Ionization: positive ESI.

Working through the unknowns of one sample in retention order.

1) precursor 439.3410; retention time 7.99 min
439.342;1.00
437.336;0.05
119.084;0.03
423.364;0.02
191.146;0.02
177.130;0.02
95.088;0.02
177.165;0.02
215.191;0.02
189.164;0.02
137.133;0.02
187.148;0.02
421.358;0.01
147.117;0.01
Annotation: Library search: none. No formula scored well. Small ions: 147.117 C11H15+.

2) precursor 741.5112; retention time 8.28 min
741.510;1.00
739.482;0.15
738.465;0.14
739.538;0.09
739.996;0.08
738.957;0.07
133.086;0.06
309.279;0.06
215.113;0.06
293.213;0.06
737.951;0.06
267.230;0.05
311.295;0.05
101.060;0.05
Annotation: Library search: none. No formula scored well. Small ions: 133.086 C6H13O3+, 101.060 C5H9O2+. Possible markers: 133.086 (polyethylene glycol unit).

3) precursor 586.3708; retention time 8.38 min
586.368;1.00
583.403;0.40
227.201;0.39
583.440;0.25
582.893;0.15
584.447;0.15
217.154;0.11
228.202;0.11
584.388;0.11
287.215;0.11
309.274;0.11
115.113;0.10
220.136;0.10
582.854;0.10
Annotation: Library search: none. No formula scored well.

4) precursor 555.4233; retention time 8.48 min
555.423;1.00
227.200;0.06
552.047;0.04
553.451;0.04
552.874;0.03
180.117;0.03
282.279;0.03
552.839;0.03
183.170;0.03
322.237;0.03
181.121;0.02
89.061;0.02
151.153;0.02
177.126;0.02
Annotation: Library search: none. No formula scored well.

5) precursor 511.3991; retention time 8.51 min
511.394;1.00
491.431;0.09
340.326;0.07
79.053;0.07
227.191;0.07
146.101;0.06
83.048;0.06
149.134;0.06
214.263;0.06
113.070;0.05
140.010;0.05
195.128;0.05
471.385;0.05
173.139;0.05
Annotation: Ion formula probably C28H56NaO6+. This ion alone may not settle the call.

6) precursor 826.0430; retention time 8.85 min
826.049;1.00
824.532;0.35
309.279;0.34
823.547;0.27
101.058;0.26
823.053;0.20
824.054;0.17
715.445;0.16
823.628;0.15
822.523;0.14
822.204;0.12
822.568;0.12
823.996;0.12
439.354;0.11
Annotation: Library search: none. No formula scored well.

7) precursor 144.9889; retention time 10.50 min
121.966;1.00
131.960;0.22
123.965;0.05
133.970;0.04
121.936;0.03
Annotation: Likely inorganic or metal-containing ion. (p = 0.80)
